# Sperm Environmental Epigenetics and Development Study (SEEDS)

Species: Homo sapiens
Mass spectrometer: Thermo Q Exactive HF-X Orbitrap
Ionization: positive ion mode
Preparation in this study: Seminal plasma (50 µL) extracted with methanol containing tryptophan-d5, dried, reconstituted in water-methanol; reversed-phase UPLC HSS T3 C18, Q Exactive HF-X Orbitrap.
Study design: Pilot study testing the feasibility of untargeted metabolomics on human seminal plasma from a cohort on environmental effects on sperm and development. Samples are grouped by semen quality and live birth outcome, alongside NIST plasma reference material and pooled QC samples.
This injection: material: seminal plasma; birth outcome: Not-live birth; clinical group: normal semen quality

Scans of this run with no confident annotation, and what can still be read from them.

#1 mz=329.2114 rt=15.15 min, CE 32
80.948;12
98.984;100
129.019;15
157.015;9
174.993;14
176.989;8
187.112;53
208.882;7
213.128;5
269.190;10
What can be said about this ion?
C21H29O3+; most likely C21H28O3 as [M+H]+. No structure assigned. Some main peaks are unassigned, so the spectrum may be mixed. The spectrum may be mixed.

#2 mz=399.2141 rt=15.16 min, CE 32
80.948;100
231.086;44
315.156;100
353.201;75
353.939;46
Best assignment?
Ion formula probably C22H32NaO5+.

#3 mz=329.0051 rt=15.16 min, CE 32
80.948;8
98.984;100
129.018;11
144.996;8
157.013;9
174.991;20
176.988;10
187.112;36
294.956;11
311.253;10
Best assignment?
Reads as inorganic or metal-containing ion. This scan alone may not settle the call. The spectrum may be mixed.
